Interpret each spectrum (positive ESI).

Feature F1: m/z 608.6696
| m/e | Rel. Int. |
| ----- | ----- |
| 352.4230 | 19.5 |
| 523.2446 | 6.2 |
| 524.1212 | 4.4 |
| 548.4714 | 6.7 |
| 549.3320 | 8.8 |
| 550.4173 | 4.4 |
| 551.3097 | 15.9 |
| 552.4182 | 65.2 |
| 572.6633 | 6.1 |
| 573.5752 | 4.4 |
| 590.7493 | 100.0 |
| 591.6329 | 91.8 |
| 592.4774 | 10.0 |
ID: Likely inorganic or metal-containing ion. RT = 79.5 min

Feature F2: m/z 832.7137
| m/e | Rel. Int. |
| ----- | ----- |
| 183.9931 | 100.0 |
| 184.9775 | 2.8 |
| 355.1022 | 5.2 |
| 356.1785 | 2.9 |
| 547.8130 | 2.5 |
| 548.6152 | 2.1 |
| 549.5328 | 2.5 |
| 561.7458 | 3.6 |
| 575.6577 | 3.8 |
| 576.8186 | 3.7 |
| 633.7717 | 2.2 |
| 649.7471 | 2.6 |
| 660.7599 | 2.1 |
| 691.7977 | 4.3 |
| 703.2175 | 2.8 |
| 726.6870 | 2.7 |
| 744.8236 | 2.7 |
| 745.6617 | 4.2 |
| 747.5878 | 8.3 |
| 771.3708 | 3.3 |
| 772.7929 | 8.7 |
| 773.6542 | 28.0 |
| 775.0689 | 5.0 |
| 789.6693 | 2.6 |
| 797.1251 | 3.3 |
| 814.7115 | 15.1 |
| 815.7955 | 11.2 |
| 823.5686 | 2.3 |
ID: Best ion formula, uncertain: C48H99NO7P+. RT = 77.9 min

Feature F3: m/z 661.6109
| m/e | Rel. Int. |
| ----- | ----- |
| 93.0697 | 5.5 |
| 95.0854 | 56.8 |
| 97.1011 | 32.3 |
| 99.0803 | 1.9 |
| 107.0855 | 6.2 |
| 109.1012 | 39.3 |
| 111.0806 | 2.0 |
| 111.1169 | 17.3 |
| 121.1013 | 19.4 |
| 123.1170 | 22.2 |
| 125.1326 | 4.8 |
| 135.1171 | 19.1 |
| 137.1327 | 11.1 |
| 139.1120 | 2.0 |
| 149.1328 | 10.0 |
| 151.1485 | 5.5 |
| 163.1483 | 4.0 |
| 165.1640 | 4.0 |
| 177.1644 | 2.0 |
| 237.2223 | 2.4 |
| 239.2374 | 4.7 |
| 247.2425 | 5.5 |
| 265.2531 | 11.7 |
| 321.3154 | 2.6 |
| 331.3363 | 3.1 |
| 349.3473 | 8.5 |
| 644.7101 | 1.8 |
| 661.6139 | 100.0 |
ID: Best ion formula, uncertain: C43H81O4+. RT = 73.2 min.
Peak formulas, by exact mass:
m/z 93.0697 C7H9+
m/z 95.0854 C7H11+
m/z 97.1011 C7H13+
m/z 107.0855 C8H11+
m/z 109.1012 C8H13+
m/z 111.1169 C8H15+
m/z 121.1013 C9H13+
m/z 123.1170 C9H15+
m/z 125.1326 C9H17+
m/z 135.1171 C10H15+
m/z 137.1327 C10H17+
m/z 149.1328 C11H17+
m/z 151.1485 C11H19+
m/z 163.1483 C12H19+
m/z 165.1640 C12H21+
m/z 237.2223 C16H29O+
m/z 239.2374 C16H31O+
m/z 247.2425 C18H31+
m/z 265.2531 C18H33O+
m/z 321.3154 C22H41O+
m/z 331.3363 C24H43+
m/z 349.3473 C24H45O+
m/z 661.6139 precursor

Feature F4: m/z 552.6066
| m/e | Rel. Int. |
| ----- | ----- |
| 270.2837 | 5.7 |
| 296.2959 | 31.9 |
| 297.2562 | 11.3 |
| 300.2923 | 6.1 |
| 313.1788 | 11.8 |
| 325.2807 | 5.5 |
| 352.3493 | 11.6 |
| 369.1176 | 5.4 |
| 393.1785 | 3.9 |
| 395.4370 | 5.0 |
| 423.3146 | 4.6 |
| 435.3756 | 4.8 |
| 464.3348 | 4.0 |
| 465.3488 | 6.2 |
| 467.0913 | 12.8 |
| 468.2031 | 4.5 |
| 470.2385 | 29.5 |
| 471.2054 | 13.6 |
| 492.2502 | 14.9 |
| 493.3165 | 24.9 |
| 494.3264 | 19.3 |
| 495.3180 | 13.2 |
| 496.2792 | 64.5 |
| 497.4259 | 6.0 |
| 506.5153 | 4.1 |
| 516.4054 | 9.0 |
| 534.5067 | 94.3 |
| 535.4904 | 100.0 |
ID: Best ion formula, uncertain: C37H78NO+. RT = 84.7 min

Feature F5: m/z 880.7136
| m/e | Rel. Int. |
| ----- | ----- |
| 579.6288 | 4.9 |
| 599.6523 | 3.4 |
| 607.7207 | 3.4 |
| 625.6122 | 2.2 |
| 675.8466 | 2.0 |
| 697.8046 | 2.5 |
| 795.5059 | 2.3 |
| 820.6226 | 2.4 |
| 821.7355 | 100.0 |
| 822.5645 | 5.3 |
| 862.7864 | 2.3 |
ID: Best ion formula, uncertain: C50H100NNaO7P+. This scan alone may not settle the call. Some main peaks are unassigned, so the spectrum may be mixed. RT = 78.7 min

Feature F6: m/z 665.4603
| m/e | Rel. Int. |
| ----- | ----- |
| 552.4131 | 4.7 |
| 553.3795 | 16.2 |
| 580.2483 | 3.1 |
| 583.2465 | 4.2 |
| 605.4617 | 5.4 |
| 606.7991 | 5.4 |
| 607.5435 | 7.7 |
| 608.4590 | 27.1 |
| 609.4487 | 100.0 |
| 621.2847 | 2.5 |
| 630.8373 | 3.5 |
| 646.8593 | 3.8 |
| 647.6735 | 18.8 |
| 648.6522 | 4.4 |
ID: Best ion formula, uncertain: C42H64O4P+. The selected precursor is its M+2 isotope peak. RT = 88.6 min

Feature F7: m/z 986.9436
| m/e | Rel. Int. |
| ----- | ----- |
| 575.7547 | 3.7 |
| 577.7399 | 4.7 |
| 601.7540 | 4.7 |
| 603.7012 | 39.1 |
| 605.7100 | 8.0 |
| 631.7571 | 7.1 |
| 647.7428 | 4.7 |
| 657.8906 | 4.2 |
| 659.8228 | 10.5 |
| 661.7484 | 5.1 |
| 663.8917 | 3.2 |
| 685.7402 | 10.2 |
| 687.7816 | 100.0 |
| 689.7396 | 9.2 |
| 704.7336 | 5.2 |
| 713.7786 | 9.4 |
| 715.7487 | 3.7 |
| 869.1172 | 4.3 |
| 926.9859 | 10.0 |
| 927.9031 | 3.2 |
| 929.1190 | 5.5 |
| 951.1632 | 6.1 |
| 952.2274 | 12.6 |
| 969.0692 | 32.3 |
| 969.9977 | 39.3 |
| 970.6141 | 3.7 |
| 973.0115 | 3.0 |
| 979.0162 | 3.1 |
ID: Best ion formula, uncertain: C64H124NO5+. This scan alone may not settle the call. RT = 74.4 min

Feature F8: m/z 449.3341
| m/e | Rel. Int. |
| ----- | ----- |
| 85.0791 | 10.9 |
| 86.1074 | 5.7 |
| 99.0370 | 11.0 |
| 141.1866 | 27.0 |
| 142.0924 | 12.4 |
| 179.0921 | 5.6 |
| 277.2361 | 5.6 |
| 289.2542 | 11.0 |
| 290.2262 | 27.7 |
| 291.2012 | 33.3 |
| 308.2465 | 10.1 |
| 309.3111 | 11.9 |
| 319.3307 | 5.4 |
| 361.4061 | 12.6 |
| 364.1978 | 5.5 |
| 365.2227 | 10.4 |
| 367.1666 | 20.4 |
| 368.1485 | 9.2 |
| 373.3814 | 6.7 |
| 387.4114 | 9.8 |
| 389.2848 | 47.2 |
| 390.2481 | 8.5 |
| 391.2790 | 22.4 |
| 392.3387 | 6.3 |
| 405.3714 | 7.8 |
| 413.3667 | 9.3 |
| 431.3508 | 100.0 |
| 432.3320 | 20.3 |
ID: Best ion formula, uncertain: C26H45N2O4+. This scan alone may not settle the call. Some main peaks are unassigned, so the spectrum may be mixed. RT = 89.6 min

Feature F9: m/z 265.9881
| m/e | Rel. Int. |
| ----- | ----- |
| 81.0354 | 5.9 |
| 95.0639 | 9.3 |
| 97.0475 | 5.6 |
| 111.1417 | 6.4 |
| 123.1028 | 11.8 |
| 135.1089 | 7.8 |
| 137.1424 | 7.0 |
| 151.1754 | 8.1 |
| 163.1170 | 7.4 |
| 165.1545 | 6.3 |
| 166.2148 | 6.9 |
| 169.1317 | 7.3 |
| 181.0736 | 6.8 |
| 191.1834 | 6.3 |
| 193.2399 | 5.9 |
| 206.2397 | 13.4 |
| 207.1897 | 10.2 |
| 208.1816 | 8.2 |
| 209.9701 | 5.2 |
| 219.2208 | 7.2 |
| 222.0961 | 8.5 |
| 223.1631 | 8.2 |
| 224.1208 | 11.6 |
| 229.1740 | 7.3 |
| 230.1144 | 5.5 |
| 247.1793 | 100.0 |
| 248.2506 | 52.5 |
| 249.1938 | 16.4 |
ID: Likely inorganic or metal-containing ion. This scan alone may not settle the call. RT = 87.4 min

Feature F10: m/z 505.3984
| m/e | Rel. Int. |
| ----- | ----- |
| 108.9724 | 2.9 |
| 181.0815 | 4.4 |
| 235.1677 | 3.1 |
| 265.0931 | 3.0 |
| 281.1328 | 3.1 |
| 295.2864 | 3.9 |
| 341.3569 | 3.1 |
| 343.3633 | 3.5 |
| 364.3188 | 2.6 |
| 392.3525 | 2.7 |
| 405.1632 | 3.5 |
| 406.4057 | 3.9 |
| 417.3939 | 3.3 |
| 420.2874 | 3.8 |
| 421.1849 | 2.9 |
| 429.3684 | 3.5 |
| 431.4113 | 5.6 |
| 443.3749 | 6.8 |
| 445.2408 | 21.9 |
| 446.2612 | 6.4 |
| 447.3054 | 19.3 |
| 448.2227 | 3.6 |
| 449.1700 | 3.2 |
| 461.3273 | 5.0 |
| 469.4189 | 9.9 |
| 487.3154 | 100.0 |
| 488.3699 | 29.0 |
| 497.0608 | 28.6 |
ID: Best ion formula, uncertain: C30H53N2O4+. This scan alone may not settle the call. Some main peaks are unassigned, so the spectrum may be mixed. RT = 75.6 min

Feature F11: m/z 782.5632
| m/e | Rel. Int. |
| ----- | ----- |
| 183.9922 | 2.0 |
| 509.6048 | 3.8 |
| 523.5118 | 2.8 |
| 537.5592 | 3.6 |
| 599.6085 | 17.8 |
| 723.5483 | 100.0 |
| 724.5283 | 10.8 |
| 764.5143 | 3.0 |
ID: The ion is C42H82NNaO8P+. This scan alone may not settle the call. RT = 81.5 min

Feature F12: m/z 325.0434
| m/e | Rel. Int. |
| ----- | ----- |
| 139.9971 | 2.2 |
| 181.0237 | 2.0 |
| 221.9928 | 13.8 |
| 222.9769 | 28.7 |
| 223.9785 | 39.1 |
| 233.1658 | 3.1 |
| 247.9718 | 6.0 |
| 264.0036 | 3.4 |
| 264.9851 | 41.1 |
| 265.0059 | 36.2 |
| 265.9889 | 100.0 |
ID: Likely calcium adduct ion: CaC16H15NO2S+. RT = 80.8 min

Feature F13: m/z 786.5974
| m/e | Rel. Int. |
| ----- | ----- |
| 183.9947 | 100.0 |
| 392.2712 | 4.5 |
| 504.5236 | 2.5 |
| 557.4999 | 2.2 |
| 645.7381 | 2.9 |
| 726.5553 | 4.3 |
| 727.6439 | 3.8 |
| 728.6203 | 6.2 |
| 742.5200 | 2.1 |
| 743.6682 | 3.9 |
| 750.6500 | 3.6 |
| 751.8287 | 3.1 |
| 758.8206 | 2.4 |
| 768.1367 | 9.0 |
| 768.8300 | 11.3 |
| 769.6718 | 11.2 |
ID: Best ion formula, uncertain: C44H85NO8P+. RT = 75.3 min

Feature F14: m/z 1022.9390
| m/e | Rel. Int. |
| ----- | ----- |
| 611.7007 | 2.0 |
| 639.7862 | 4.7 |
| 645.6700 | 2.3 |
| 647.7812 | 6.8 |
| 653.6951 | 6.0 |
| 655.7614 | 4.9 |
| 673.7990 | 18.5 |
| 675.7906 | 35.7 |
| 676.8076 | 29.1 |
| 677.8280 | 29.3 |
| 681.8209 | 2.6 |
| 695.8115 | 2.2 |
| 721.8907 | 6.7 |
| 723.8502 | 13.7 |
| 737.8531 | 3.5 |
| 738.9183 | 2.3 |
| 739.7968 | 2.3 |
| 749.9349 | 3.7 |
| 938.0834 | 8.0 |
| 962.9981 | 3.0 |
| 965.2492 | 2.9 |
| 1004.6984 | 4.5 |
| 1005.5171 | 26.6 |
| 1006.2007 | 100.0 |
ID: Best ion formula, uncertain: C67H122NO5+. The selected precursor is its M+2 isotope peak. RT = 73.9 min

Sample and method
Source: Homo sapiens
Mass spectrometer: LTQ Orbitrap Velos
Sample: treatment: mock infection; method: lipidomics, positive mode; material: Calu-3 2B4 cells; time: 0 hours
Title: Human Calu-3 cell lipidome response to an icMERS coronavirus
